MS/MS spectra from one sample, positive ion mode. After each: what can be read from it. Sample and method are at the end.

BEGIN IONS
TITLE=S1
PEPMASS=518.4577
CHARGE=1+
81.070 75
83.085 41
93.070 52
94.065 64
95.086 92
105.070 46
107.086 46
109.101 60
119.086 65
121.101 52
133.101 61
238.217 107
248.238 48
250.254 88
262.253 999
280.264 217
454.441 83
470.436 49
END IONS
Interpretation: Likely the lipid Cer 33:4;O2 (C33H59NO3, [M+H]+). Eluted at 1360 s.
Peaks: 470.436 C32H56NO+ (CH4O2 lost); 454.441 C32H56N+ (CH2O2 + H2O lost); 280.264 C18H34NO+; 262.253 C18H32N+; 250.254 C17H32N+; 248.238 C17H30N+; 238.217 C15H28NO+; 133.101 C10H13+; 121.101 C9H13+; 119.086 C9H11+; 109.101 C8H13+; 107.086 C8H11+; 105.070 C8H9+; 95.086 C7H11+; 94.065 C6H8N+; 93.070 C7H9+; 83.085 C6H11+; 81.070 C6H9+

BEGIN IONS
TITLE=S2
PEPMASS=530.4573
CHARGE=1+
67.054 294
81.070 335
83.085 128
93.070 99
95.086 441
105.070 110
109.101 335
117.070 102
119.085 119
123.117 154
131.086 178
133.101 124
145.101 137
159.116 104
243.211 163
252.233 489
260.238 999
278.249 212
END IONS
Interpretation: Ion C34H60NO3+, likely [M+H]+ of C34H59NO3; structure open. Likely class: Fatty Acyls. Eluted at 1407 s.
Peaks: 278.249 C18H32NO+; 260.238 C18H30N+; 252.233 C16H30NO+; 243.211 C18H27+; 145.101 C11H13+; 133.101 C10H13+; 131.086 C10H11+; 123.117 C9H15+; 119.085 C9H11+; 117.070 C9H9+; 109.101 C8H13+; 105.070 C8H9+; 95.086 C7H11+; 93.070 C7H9+; 83.085 C6H11+; 81.070 C6H9+; 67.054 C5H7+

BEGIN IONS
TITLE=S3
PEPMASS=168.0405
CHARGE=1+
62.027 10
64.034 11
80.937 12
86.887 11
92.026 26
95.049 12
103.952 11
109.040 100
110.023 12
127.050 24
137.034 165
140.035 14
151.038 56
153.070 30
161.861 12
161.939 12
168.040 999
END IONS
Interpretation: Fragments with one fitting formula: 140.035 C6H6NO3+, 110.023 C5H4NO2+, 109.040 C5H5N2O+, 95.049 C6H7O+. Eluted at 1547 s.

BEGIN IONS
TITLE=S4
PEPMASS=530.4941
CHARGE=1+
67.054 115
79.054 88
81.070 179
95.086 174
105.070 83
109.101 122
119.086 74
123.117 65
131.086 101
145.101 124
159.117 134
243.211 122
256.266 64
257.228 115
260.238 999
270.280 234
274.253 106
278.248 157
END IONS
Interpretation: A weak lead: Cer 35:3;O2, C35H65NO3, [M+H-H2O]+. Eluted at 1433 s.
Peaks: 278.248 C18H32NO+; 274.253 C19H32N+; 270.280 C17H36NO+; 260.238 C18H30N+; 243.211 C18H27+; 159.117 C12H15+; 145.101 C11H13+; 131.086 C10H11+; 123.117 C9H15+; 119.086 C9H11+; 109.101 C8H13+; 105.070 C8H9+; 95.086 C7H11+; 81.070 C6H9+; 79.054 C6H7+; 67.054 C5H7+

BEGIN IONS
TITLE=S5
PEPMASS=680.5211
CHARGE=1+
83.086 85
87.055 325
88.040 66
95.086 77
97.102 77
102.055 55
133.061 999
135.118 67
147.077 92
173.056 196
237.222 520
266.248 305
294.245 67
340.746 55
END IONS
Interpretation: Candidate ion formulas, none certain: C38H70N3O7+ 0.14. Fragments with one fitting formula: 173.056 C6H9N2O4+, 147.077 C5H11N2O3+, 102.055 C4H8NO2+, 97.102 C7H13+, 95.086 C7H11+, 88.040 C3H6NO2+, 87.055 C3H7N2O+, 83.086 C6H11+. Eluted at 1383 s.

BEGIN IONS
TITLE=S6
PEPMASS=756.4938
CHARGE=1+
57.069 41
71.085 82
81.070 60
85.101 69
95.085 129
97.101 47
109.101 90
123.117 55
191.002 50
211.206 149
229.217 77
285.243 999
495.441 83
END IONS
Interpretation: Likely the lipid SQDG 28:0 (C37H70O12S, [M+NH4]+). Eluted at 1432 s.
Peaks: 495.441 C31H59O4+; 285.243 C17H33O3+; 229.217 C14H29O2+; 211.206 C14H27O+; 123.117 C9H15+; 109.101 C8H13+; 97.101 C7H13+; 95.085 C7H11+; 85.101 C6H13+; 81.070 C6H9+; 71.085 C5H11+; 57.069 C4H9+

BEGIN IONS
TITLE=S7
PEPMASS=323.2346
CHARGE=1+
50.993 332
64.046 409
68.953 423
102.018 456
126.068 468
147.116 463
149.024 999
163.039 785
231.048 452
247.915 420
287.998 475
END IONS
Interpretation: Tentative composition C16H36O4P+. Eluted at 1386 s.

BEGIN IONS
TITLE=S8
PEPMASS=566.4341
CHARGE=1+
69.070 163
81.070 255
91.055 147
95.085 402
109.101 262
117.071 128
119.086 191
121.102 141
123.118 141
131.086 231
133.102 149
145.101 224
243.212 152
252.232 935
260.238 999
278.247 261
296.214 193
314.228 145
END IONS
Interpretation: Candidate ion formulas, none certain: C33H61NO4P+ 0.13. Fragments with one fitting formula: 145.101 C11H13+, 131.086 C10H11+, 121.102 C9H13+, 119.086 C9H11+, 109.101 C8H13+, 95.085 C7H11+, 91.055 C7H7+, 81.070 C6H9+, 69.070 C5H9+. Eluted at 1387 s.

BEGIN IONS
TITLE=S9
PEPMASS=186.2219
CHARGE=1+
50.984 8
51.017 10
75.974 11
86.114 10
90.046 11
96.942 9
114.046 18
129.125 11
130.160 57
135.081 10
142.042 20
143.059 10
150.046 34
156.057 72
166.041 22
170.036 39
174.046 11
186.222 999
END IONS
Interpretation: Composition C12H28N+; not identified further. Eluted at 1560 s.

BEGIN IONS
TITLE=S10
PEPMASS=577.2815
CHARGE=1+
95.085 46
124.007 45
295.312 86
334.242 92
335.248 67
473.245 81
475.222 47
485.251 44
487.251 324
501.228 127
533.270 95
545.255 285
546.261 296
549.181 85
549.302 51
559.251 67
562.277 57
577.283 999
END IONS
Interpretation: Precursor loses CH4O to 545.255. Fragments with one fitting formula: 95.085 C7H11+. Eluted at 1339 s.

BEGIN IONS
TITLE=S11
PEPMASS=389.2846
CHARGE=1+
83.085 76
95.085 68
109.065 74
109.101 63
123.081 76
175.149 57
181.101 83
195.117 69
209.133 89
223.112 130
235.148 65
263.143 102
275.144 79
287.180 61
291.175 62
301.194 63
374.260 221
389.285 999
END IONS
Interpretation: Candidate ion formulas, none certain: C28H37O+ 0.82. Under C28H37O+: main product ions: 291.175 C21H23O+, 287.180 C22H23+, 275.144 C20H19O+, 263.143 C19H19O+, 235.148 C18H19+, 223.112 C16H15O+, 209.133 C16H17+, 195.117 C15H15+, 181.101 C14H13+, 175.149 C13H19+, 123.081 C8H11O+, 109.101 C8H13+, 109.065 C7H9O+, 95.085 C7H11+, 83.085 C6H11+. Eluted at 1338 s.

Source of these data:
Source given for the study: environmental samples
MS platform: Q Exactive
Preparation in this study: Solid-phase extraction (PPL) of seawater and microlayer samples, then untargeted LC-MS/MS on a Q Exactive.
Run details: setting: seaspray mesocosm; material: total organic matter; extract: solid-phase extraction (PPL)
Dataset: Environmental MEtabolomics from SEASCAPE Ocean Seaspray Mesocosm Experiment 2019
